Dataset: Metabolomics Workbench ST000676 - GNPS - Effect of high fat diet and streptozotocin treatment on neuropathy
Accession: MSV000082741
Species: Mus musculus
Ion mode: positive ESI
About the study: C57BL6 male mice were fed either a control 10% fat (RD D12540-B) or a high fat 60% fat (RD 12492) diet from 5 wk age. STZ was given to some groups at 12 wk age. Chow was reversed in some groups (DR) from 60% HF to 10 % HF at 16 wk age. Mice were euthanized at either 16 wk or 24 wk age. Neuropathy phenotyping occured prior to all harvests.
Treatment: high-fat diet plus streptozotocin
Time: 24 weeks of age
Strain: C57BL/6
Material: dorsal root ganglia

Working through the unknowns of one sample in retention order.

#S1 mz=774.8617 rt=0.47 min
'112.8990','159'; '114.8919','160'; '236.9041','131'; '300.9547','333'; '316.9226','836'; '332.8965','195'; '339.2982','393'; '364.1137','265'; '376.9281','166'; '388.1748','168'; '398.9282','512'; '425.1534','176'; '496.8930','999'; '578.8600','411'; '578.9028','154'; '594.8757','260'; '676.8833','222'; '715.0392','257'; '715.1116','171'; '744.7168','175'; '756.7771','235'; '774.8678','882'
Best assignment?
Precursor loses H3PO4 to 676.8833. No confident formula. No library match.

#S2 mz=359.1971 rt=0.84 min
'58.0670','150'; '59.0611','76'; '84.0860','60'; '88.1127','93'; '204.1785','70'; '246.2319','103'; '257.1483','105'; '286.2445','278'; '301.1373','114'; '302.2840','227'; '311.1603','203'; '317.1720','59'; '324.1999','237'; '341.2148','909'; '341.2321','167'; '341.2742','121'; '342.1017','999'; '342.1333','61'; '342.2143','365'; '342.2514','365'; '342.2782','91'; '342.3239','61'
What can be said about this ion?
Low-mass fragments fit 88.1127 C5H14N+, 59.0611 C2H7N2+. No confident formula. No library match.

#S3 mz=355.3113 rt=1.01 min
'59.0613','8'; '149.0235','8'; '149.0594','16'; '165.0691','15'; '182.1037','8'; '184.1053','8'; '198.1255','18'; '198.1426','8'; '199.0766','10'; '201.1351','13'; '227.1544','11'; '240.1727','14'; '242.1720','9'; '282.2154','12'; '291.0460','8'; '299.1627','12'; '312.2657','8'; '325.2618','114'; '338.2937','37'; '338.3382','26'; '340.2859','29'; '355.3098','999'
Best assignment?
C24H39N2+; most likely C24H38N2 as [M+H]+. No structure assigned. (p = 0.74).
Peak assignments: m/z 59.0613 C2H7N2+; m/z 165.0691 C13H9+; m/z 227.1544 C15H19N2+; m/z 240.1727 C17H22N+; m/z 312.2657 C22H34N+ (loss of C2H5N); m/z 325.2618 C22H33N2+ (loss of C2H6); m/z 340.2859 C23H36N2+•; m/z 355.3098 C24H39N2+ precursor

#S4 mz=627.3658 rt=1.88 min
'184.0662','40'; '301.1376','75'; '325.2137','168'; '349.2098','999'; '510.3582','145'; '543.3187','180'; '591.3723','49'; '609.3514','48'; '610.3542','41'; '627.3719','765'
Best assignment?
Formula candidates: C35H51N2O8+ (75% of fragment height). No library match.

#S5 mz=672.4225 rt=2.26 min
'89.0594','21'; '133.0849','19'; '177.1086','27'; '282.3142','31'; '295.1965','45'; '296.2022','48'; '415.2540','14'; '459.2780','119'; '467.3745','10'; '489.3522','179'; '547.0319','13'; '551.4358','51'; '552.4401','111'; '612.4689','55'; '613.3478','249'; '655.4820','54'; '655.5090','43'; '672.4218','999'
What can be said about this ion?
A weak lead: PC 25:1;O, C33H64NO9P, [M+Na]+. (p = 0.64).
Peak assignments: m/z 282.3142 C19H40N+; m/z 296.2022 C20H26NO+; m/z 552.4401 C29H63NO6P+; m/z 613.3478 C30H55NaO9P+ (loss of C3H9N); m/z 672.4218 C33H64NNaO9P+ precursor

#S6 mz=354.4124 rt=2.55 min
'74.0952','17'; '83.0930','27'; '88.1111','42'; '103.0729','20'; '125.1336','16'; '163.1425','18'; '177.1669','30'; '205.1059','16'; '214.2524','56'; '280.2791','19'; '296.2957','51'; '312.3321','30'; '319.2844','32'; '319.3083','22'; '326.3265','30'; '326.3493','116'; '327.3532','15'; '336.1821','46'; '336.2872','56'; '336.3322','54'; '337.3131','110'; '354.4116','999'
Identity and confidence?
Low-mass fragments fit 88.1111 C5H14N+, 74.0952 C4H12N+. No confident formula. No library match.

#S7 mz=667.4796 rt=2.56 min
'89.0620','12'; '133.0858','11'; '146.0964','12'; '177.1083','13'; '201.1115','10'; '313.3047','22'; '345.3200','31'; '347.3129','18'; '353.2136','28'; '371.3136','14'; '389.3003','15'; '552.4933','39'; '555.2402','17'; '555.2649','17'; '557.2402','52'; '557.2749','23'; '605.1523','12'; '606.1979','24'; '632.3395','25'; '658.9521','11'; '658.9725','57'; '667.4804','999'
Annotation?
Low-mass fragments fit 146.0964 C10H12N+. No confident formula. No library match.

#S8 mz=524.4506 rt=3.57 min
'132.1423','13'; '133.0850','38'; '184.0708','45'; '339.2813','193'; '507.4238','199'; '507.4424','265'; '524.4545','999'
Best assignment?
Ion formula probably C28H62NO7+. A better scan would help confirm this.

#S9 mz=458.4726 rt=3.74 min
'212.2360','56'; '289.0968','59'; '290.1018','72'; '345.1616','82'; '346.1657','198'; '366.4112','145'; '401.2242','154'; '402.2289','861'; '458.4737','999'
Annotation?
C32H60N+; most likely C32H60N as [M]+. No structure assigned.

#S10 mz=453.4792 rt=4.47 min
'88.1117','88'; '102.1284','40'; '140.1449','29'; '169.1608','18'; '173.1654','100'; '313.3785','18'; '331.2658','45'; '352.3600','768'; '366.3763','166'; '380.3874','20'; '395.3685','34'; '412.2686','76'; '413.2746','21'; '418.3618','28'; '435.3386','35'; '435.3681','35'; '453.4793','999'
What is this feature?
Low-mass fragments fit 173.1654 C9H21N2O+, 102.1284 C6H16N+, 88.1117 C5H14N+. No confident formula. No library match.

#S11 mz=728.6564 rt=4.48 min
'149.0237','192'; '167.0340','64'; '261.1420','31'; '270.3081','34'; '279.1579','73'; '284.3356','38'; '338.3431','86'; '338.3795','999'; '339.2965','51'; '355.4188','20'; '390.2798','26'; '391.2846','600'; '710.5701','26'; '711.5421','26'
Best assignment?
Formula candidates: C47H86NO4+ (71% of fragment height). If right, neutral C47H82O4, [M+NH4]+. Under C47H86NO4+: peaks explained: 391.2846 C24H39O4+, 338.3795 C23H48N+, 338.3431 C22H44NO+, 279.1579 C16H23O4+, 167.0340 C8H7O4+, 149.0237 C8H5O3+. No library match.

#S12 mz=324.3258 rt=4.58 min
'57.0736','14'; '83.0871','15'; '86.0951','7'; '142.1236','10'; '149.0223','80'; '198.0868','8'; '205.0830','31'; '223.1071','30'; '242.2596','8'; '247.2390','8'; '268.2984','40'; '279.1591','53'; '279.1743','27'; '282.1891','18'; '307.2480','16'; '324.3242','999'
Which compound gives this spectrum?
Low-mass fragments fit 142.1236 C8H16NO+, 86.0951 C5H12N+. No confident formula. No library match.

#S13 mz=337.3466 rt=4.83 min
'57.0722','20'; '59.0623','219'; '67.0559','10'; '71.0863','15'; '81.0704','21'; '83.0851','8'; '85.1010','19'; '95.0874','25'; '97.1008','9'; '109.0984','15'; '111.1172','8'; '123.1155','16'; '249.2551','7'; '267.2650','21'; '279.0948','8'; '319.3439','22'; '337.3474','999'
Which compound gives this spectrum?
Ion formula probably C23H45O+. Another ion of the same compound would help confirm this.

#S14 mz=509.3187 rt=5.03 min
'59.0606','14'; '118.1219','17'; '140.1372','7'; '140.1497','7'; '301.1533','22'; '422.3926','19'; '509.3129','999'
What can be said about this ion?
The ion is C30H47NaO3P+. Another ion of the same compound would help confirm this.

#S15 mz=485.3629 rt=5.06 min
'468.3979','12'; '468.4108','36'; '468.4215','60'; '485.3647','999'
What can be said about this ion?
Ion formula probably C31H49O4+.

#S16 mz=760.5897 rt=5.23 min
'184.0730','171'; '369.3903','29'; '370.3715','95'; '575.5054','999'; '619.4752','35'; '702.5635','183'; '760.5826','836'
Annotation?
Ion formula probably C42H83NO8P+. (p = 0.82).
Peak assignments: m/z 184.0730 C5H15NO4P+; m/z 760.5826 C42H83NO8P+ precursor

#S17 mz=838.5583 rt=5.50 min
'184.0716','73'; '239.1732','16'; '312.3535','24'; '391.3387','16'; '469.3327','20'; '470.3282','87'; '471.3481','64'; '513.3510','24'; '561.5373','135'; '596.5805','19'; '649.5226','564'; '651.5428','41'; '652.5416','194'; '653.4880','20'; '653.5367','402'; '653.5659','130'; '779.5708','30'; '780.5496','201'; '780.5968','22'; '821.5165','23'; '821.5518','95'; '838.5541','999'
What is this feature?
Ion formula probably C46H81NO10P+. Class: Glycerophospholipids. (p = 0.76).
Peak assignments: m/z 184.0716 C9H12O4+•; m/z 471.3481 C30H47O4+; m/z 652.5416 C39H75NO4P+; m/z 780.5496 C44H79NO8P+ (loss of C2H2O2); m/z 821.5518 C46H80NO9P+•; m/z 838.5541 C46H81NO10P+ precursor

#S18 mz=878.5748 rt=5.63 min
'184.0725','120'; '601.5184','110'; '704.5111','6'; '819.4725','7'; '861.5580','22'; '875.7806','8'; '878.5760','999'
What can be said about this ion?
Ion formula probably C45H85NO13P+. A better scan would help confirm this. (p = 0.86).
Peak assignments: m/z 184.0725 C5H15NO4P+; m/z 601.5184 C39H69O4+; m/z 878.5760 C45H85NO13P+ precursor

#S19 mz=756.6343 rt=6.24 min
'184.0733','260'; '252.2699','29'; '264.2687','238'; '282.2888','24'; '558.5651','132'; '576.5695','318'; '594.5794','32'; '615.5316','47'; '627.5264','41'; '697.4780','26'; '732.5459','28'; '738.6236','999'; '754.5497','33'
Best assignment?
Precursor loses H2O to 738.6236, C6H12O6 to 576.5695. No confident formula. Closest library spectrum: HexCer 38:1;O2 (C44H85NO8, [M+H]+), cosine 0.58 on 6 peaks; too weak to name it.

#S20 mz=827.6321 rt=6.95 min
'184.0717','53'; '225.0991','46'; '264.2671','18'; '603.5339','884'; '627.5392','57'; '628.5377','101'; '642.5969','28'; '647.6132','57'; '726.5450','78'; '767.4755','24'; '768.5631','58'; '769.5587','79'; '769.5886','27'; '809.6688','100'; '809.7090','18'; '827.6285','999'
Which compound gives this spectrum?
A weak lead: PC 38:4, C46H84NO8P, [M+NH4]+. Another ion of the same compound would help confirm this. (p = 0.54).
Peak assignments: m/z 184.0717 C5H15NO4P+; m/z 225.0991 C7H18N2O4P+; m/z 726.5450 C41H77NO7P+; m/z 827.6285 C46H88N2O8P+ precursor

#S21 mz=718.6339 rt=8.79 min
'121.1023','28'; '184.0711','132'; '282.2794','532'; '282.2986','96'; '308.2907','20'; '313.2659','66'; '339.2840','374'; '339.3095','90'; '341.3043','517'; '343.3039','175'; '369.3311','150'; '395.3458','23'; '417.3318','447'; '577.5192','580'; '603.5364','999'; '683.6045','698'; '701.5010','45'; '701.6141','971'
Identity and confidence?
Ion formula probably C45H84NO5+. A better scan would help confirm this.

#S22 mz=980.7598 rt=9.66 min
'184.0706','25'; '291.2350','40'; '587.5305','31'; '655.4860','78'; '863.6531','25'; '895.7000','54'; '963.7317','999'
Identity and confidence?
Ion formula probably C58H103NNaO9+. Another ion of the same compound would help confirm this. (p = 0.66).
Peak assignments: m/z 655.4860 C39H68NaO6+; m/z 963.7317 C58H100NaO9+ (loss of NH3)

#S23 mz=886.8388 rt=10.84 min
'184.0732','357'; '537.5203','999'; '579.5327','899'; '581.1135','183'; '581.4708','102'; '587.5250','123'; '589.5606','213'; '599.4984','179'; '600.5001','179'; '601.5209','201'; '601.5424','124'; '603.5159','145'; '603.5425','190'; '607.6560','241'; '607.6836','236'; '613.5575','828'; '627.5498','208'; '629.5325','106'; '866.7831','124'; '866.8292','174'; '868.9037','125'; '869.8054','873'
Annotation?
Precursor loses NH3 to 869.8054, HF to 866.8292. No confident formula. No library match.
